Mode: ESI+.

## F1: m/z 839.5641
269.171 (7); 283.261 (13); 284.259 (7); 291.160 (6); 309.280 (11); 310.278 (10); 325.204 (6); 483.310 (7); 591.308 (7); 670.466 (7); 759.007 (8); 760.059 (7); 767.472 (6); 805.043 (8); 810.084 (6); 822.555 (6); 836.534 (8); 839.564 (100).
Tentative composition C48H80NaO10+. tR 9.9 min.

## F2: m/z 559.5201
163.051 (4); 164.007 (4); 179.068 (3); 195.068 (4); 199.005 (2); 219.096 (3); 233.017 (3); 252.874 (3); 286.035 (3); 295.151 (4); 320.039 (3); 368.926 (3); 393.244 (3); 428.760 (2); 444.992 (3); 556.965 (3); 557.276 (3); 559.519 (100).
Tentative composition C34H68N2NaO2+. This ion alone may not settle the call. tR 10.3 min.

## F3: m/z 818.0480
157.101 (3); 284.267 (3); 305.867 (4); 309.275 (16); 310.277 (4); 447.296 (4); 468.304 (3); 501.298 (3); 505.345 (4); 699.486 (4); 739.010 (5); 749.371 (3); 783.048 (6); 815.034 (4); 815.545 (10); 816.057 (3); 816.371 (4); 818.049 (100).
Small ions: 157.101 C12H13+. No formula scored well. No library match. tR 10.0 min.

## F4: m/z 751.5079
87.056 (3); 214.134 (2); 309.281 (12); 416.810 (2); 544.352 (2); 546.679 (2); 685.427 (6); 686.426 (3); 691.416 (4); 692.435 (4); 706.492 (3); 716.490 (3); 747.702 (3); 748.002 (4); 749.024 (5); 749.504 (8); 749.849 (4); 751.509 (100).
Precursor loses C3H9N to 692.435. Small ions: 87.056 C3H7N2O+. No formula scored well. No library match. tR 10.1 min.

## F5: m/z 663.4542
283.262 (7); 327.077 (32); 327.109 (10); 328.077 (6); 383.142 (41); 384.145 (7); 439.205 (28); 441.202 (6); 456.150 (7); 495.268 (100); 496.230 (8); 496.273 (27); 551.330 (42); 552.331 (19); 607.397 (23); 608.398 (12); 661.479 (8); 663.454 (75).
The ion is C42H64O4P+. A better scan would help confirm this. tR 10.0 min.

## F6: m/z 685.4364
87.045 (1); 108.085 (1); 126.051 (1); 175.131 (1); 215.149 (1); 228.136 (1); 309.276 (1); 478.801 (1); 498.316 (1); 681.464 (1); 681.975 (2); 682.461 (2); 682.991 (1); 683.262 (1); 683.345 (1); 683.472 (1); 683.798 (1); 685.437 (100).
The ion is C42H63NaO4P+. This ion alone may not settle the call. tR 10.0 min.

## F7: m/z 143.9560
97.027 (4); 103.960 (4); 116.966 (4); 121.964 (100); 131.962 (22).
Likely inorganic or metal-containing ion. A better scan would help confirm this. (p = 0.56). tR 10.2 min.

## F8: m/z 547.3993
113.129 (7); 181.121 (7); 193.015 (38); 197.077 (6); 221.118 (8) <C13H17O3+>; 262.124 (8); 294.186 (6); 305.138 (100) <C17H21O5+>; 306.139 (26); 312.297 (6); 323.149 (15) <C17H23O6+>; 324.160 (5); 435.273 (7) <C25H39O6+ loss of C8H16>; 443.330 (12) <C32H43O+ loss of CH12O5>; 497.291 (8); 539.273 (6); 545.344 (7); 545.402 (11).
The ion is C33H55O6+. A better scan would help confirm this. (p = 0.95). tR 9.6 min.
Candidates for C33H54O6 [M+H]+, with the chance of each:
Tris(2-ethylhexyl)trimellitate, CCCCC(CC)COC(=O)c1ccc(C(=O)OCC(CC)CCCC)c(C(=O)OCC(CC)CCCC)c1 (17%)
trioctyl benzene-1,2,4-tricarboxylate, CCCCCCCCOC(=O)c1ccc(C(=O)OCCCCCCCC)c(C(=O)OCCCCCCCC)c1 (10%)
none of these (73%)

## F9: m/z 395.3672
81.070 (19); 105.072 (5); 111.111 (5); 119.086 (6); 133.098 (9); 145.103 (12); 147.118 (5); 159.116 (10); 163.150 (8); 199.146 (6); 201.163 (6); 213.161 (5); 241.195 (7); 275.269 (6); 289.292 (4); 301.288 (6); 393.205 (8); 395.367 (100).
Tentative composition C29H47+. tR 9.1 min.

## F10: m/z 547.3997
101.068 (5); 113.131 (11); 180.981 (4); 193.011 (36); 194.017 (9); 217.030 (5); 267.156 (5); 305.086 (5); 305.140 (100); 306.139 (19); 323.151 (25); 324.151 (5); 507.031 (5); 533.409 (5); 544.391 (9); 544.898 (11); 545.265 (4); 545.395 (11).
The ion is C33H55O6+. A better scan would help confirm this. tR 9.6 min.

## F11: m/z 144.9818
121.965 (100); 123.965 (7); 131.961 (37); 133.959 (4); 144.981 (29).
Likely inorganic or metal-containing ion. (p = 0.80). tR 10.5 min.

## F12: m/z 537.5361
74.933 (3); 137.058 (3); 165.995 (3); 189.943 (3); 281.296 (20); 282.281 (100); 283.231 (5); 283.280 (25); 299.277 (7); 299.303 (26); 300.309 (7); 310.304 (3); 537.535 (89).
The ion is C34H69N2O2+. A better scan would help confirm this. tR 10.3 min.

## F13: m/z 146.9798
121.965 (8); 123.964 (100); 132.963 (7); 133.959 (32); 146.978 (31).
Likely inorganic or metal-containing ion. (p = 0.80). tR 10.2 min.
